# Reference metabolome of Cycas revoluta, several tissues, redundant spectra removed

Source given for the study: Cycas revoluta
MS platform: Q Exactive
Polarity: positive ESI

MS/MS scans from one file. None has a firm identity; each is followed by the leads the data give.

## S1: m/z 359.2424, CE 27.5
Peak: 55.0550 / 35 <C4H7+>;
Peak: 57.0707 / 26 <C4H9+>;
Peak: 67.0549 / 28 <C5H7+>;
Peak: 69.0705 / 56 <C5H9+>;
Peak: 81.0704 / 42 <C6H9+>;
Peak: 83.0860 / 43 <C6H11+>;
Peak: 87.0081 / 72 <C3H3O3+>;
Peak: 95.0858 / 31 <C7H11+>;
Peak: 97.1015 / 26 <C7H13+>;
Peak: 121.1011 / 25 <C9H13+>;
Peak: 132.0443 / 100;
Peak: 133.0477 / 37;
Peak: 237.2207 / 57 <C16H29O+>;
Peak: 255.2313 / 55 <C16H31O2+>
Result: Ion formula probably C19H35O6+. Confidence 0.63.

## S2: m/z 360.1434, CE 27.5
Peak: 57.0343 / 3;
Peak: 67.0551 / 4;
Peak: 69.0341 / 4 <C4H5O+>;
Peak: 69.0705 / 3;
Peak: 79.0548 / 4;
Peak: 81.0704 / 4 <C6H9+>;
Peak: 85.0290 / 7 <C4H5O2+>;
Peak: 93.0702 / 3;
Peak: 122.0362 / 8;
Peak: 127.0391 / 5 <C6H7O3+>;
Peak: 137.0596 / 100 <C8H9O2+>;
Peak: 293.0804 / 3;
Peak: 325.1074 / 3;
Peak: 325.2007 / 3
Result: Ion formula probably C19H22NO6+. Confidence 0.84.

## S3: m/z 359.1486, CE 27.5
Peak: 91.0546 / 29 <C7H7+>;
Peak: 103.0546 / 9 <C8H7+>;
Peak: 105.0701 / 12 <C8H9+>;
Peak: 119.0492 / 26 <C8H7O+>;
Peak: 122.0364 / 10 <C7H6O2+•>;
Peak: 137.0596 / 100 <C8H9O2+>;
Peak: 147.0439 / 15 <C9H7O2+>;
Peak: 161.0596 / 26 <C10H9O2+>;
Peak: 175.0751 / 17 <C11H11O2+>;
Peak: 191.0852 / 16 <C15H11+>;
Peak: 219.0802 / 16;
Peak: 251.1060 / 17 <C17H15O2+>;
Peak: 279.1012 / 12 <C18H15O3+>;
Peak: 285.1005 / 11
Result: [M+H-H2O]+ of C20H24O7; best candidate, uncertain: COc1cc(C(O)C(CO)Oc2ccc(C=CCO)cc2OC)ccc1O. Confidence 0.56.
Ranked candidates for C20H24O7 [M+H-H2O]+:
  COc1cc(C(O)C(CO)Oc2ccc(C=CCO)cc2OC)ccc1O 0.56
  none of these 0.44

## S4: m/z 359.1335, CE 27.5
Peak: 69.0341 / 3;
Peak: 73.0290 / 20 <C3H5O2+>;
Peak: 85.0288 / 8 <C4H5O2+>;
Peak: 97.0285 / 2;
Peak: 119.0492 / 3;
Peak: 125.0597 / 19 <C7H9O2+>;
Peak: 137.0594 / 10 <C8H9O2+>;
Peak: 147.0440 / 6 <C9H7O2+>;
Peak: 149.0597 / 3;
Peak: 151.0388 / 100 <C8H7O3+>;
Peak: 151.0743 / 5;
Peak: 179.0699 / 21 <C10H11O3+>;
Peak: 187.0751 / 5 <C12H11O2+>;
Peak: 197.0805 / 43 <C10H13O4+>
Result: Tentatively COc1cc(C(=O)CCOC2OC(CO)C(O)C(O)C2O)ccc1O or a related isomer (C16H22O9, [M+H]+). Confidence 0.52.
Ranked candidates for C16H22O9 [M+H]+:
  COc1cc(C(=O)CCOC2OC(CO)C(O)C(O)C2O)ccc1O 0.19
  none of these 0.81

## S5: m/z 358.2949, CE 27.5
Peak: 55.0551 / 37 <C4H7+>;
Peak: 67.0549 / 81 <C5H7+>;
Peak: 71.0496 / 55 <C4H7O+>;
Peak: 79.0548 / 28 <C6H7+>;
Peak: 81.0703 / 49 <C6H9+>;
Peak: 87.0444 / 30 <C4H7O2+>;
Peak: 91.0546 / 100 <C7H7+>;
Peak: 93.0704 / 49 <C7H9+>;
Peak: 95.0859 / 49 <C7H11+>;
Peak: 109.1012 / 44 <C8H13+>;
Peak: 116.9857 / 42;
Peak: 133.1013 / 52 <C10H13+>;
Peak: 135.0440 / 28 <C8H7O2+>;
Peak: 173.1171 / 33 <C9H17O3+>
Result: Ion formula probably C20H40NO4+. Confidence 0.83.

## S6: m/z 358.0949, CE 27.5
Peak: 132.0442 / 100 <C8H6NO+>;
Peak: 164.0703 / 19 <C9H10NO2+ (piece *Cc1ccccc1NC(=O)OC)>
Result: Likely COC(=O)Nc1ccccc1COc1ccn(-c2ccc(Cl)cc2)n1 (C18H16ClN3O3, [M+H]+). Confidence 0.73.
Ranked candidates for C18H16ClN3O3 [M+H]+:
  COC(=O)Nc1ccccc1COc1ccn(-c2ccc(Cl)cc2)n1 0.73
  none of these 0.27

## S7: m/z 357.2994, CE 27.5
Peak: 55.0550 / 73 <C4H7+>;
Peak: 57.0706 / 34 <C4H9+>;
Peak: 67.0549 / 67 <C5H7+>;
Peak: 69.0706 / 100 <C5H9+>;
Peak: 79.0547 / 30 <C6H7+>;
Peak: 81.0704 / 73 <C6H9+>;
Peak: 83.0861 / 71 <C6H11+>;
Peak: 93.0705 / 42 <C7H9+>;
Peak: 95.0858 / 75 <C7H11+>;
Peak: 121.1012 / 49 <C9H13+>;
Peak: 135.1170 / 43 <C10H15+>;
Peak: 247.2422 / 36 <C18H31+>;
Peak: 265.2520 / 36 <C18H33O+>;
Peak: 339.2886 / 53 <C21H39O3+>
Result: Tentatively the lipid MG 18:1 (C21H40O4, [M+H]+). Confidence 0.50.

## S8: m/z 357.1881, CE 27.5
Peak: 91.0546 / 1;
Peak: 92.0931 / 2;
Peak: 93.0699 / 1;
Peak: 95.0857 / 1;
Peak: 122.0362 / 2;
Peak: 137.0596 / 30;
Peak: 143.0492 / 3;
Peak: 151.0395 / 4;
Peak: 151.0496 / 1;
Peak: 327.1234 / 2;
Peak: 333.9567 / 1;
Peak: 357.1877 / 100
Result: Candidate ion formulas, none certain: C16H30NaO7+ (score 0.44, explains 72%). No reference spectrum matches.

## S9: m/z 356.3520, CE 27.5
Peak: 55.0550 / 14 <C4H7+>;
Peak: 57.0706 / 2 <C4H9+>;
Peak: 58.0659 / 1 <C3H8N+>;
Peak: 67.0549 / 1;
Peak: 69.0705 / 11 <C5H9+>;
Peak: 70.0657 / 19 <C4H8N+>;
Peak: 83.0861 / 5 <C6H11+>;
Peak: 88.0761 / 21 <C4H10NO+>;
Peak: 97.1014 / 2 <C7H13+>;
Peak: 102.0915 / 5 <C5H12NO+>;
Peak: 106.0865 / 9 <C4H12NO2+>;
Peak: 312.3241 / 1;
Peak: 338.3410 / 8 <C22H44NO+>;
Peak: 356.3515 / 100 <C22H46NO2+ (precursor)>
Result: Likely n-oleyldiethanolamine, CCCCCCCCC=CCCCCCCCCN(CCO)CCO or a close isomer (C22H45NO2, [M+H]+). Confidence 0.72.
Ranked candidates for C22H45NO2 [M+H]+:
  n-oleyldiethanolamine, CCCCCCCCC=CCCCCCCCCN(CCO)CCO 0.72
  none of these 0.28

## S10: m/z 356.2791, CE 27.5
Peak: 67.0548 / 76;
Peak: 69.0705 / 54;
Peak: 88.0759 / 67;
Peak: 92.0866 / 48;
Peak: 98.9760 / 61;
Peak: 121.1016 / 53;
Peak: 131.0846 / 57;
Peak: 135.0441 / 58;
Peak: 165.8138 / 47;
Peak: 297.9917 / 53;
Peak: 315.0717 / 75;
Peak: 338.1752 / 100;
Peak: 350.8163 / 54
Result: Ion formula probably C20H38NO4+.

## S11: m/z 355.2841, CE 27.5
Peak: 55.0551 / 28 <C4H7+>;
Peak: 67.0549 / 89 <C5H7+>;
Peak: 69.0706 / 33 <C5H9+>;
Peak: 79.0548 / 27 <C6H7+>;
Peak: 81.0704 / 100 <C6H9+>;
Peak: 83.0860 / 21 <C6H11+>;
Peak: 91.0546 / 23 <C7H7+>;
Peak: 93.0702 / 32 <C7H9+>;
Peak: 95.0859 / 88 <C7H11+>;
Peak: 109.1015 / 34 <C8H13+>;
Peak: 121.1013 / 19 <C9H13+>;
Peak: 245.2260 / 19 <C18H29+>;
Peak: 263.2368 / 32 <C18H31O+>;
Peak: 337.2727 / 24 <C21H37O3+>
Result: Likely formula C21H38O4 ([M+H]+, ion C21H39O4+). Confidence 0.96.

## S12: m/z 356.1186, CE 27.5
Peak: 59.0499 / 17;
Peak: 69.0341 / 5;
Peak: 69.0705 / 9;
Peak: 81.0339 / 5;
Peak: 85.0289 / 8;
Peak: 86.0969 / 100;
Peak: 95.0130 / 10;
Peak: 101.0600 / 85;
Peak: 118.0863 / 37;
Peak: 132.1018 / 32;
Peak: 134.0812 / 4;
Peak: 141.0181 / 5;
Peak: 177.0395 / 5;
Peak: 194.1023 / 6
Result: Candidate ion formulas, none certain: C12H22NO11+ (score 0.84, explains 91%). If C12H22NO11+: fragment formulas: 194.1023 C7H16NO5+, 177.0395 C6H9O6+, 141.0181 C6H5O4+, 134.0812 C5H12NO3+, 132.1018 C6H14NO2+, 118.0863 C5H12NO2+, 101.0600 C5H9O2+, 95.0130 C5H3O2+, 86.0969 C5H12N+, 85.0289 C4H5O2+, 81.0339 C5H5O+, 69.0705 C5H9+, 69.0341 C4H5O+, 59.0499 C3H7O+. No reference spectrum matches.

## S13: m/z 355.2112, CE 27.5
Peak: 57.0343 / 33 <C3H5O+>;
Peak: 67.0549 / 56 <C5H7+>;
Peak: 69.0705 / 100 <C5H9+>;
Peak: 79.0547 / 75 <C6H7+>;
Peak: 81.0340 / 32 <C5H5O+>;
Peak: 81.0704 / 98 <C6H9+>;
Peak: 91.0545 / 67 <C7H7+>;
Peak: 93.0701 / 51 <C7H9+>;
Peak: 95.0859 / 38 <C7H11+>;
Peak: 107.0857 / 48 <C8H11+>;
Peak: 119.0857 / 46 <C9H11+>;
Peak: 123.0805 / 36 <C8H11O+>;
Peak: 143.0700 / 37 <C7H11O3+>;
Peak: 355.2105 / 41 <C19H31O6+ (precursor)>
Result: Tentatively the lipid MG 16:4;O2 (C19H30O6, [M+H]+). Confidence 0.52.

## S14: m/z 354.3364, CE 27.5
Peak: 55.0551 / 22 <C4H7+>;
Peak: 57.0706 / 28 <C4H9+>;
Peak: 58.0660 / 25 <C3H8N+>;
Peak: 67.0548 / 11 <C5H7+>;
Peak: 69.0706 / 43 <C5H9+>;
Peak: 70.0657 / 17 <C4H8N+>;
Peak: 71.0860 / 12 <C5H11+>;
Peak: 81.0704 / 25 <C6H9+>;
Peak: 83.0859 / 19 <C6H11+>;
Peak: 95.0859 / 31 <C7H11+>;
Peak: 97.1014 / 15 <C7H13+>;
Peak: 109.1015 / 13 <C8H13+>;
Peak: 336.3240 / 17;
Peak: 354.3362 / 100 <C22H44NO2+ (precursor)>
Result: Likely formula C22H43NO2 ([M+H]+, ion C22H44NO2+). Confidence 0.75.

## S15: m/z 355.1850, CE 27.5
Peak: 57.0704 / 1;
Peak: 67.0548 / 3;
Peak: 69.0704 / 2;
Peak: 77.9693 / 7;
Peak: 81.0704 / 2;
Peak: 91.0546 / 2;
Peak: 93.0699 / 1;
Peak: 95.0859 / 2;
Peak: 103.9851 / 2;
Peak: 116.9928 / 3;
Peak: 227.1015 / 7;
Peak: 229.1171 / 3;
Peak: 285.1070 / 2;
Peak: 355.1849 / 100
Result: Fragments with one fitting formula: 95.0859 C7H11+, 93.0699 C7H9+, 91.0546 C7H7+, 81.0704 C6H9+, 69.0704 C5H9+, 67.0548 C5H7+, 57.0704 C4H9+. Commonly read as 91.0546 (benzyl or tropylium), though other structures fit. No formula scored well. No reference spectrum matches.
